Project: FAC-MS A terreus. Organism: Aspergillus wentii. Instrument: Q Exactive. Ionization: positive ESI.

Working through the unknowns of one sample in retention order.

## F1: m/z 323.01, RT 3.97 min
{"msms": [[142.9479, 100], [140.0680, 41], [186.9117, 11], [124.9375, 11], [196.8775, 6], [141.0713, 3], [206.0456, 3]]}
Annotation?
Reads as inorganic or metal-containing ion.

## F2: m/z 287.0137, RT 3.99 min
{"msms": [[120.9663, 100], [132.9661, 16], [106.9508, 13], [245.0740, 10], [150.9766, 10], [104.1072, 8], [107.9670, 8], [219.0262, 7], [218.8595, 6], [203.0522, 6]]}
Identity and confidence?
Reads as inorganic or metal-containing ion.

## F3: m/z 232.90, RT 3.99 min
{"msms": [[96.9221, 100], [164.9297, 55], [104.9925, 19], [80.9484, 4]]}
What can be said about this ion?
Reads as inorganic or metal-containing ion.

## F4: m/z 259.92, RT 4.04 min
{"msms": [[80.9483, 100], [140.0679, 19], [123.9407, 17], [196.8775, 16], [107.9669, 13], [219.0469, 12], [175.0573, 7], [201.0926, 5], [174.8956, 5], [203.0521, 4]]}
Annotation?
Reads as inorganic or metal-containing ion.

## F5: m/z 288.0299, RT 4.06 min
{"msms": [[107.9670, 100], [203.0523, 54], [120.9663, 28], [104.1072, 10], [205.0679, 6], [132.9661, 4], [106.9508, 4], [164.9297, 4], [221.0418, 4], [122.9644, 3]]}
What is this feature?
No confident formula. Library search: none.

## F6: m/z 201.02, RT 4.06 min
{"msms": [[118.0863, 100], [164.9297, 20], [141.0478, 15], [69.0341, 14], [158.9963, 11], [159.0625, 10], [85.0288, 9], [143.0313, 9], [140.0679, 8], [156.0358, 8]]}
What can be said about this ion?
No confident formula. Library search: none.

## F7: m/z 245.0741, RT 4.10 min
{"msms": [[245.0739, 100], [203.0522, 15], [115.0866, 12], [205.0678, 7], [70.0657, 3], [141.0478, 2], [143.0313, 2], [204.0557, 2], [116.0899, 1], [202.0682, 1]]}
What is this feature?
By mass alone: 115.0866 C5H11N2O+. No confident formula. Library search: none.

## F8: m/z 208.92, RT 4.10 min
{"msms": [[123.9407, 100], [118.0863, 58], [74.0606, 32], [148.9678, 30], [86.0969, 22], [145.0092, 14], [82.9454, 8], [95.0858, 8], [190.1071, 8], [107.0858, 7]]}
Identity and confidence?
Probably not a sample metabolite as such: salt cluster ion, N2O6Na2K+.

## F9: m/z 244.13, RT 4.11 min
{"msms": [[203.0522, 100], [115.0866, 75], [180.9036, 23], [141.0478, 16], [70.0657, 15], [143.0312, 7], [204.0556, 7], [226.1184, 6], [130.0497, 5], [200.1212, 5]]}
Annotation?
By mass alone: 130.0497 C5H8NO3+, 115.0866 C5H11N2O+. No confident formula. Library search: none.

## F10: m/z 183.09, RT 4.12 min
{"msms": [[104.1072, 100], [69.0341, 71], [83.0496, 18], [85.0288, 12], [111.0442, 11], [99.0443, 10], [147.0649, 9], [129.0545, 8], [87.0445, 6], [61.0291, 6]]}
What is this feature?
By mass alone: 129.0545 C6H9O3+, 111.0442 C6H7O2+, 104.1072 C5H14NO+. No confident formula. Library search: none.

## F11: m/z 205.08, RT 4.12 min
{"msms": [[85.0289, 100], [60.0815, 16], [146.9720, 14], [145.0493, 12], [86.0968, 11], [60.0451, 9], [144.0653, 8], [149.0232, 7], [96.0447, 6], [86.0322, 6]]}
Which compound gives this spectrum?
By mass alone: 145.0493 C6H9O4+, 144.0653 C6H10NO3+. No confident formula. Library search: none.

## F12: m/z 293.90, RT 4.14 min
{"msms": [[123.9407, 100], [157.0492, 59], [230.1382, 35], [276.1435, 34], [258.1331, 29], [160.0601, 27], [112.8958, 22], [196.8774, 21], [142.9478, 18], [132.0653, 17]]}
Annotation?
No confident formula. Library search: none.

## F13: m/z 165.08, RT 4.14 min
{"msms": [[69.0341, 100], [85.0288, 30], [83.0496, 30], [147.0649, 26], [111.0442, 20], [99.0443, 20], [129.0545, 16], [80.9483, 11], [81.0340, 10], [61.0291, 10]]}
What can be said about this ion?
By mass alone: 111.0442 C6H7O2+, 99.0443 C5H7O2+. No confident formula. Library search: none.

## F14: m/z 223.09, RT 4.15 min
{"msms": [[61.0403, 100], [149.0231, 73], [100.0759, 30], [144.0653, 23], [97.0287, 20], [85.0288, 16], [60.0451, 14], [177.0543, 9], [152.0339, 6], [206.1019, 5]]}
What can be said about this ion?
No confident formula. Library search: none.

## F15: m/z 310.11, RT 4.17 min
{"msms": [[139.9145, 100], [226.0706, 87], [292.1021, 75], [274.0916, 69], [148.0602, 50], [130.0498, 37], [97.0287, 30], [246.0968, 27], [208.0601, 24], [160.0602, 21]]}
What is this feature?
By mass alone: 160.0602 C6H10NO4+, 148.0602 C5H10NO4+, 130.0498 C5H8NO3+, 97.0287 C5H5O2+. No confident formula. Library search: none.
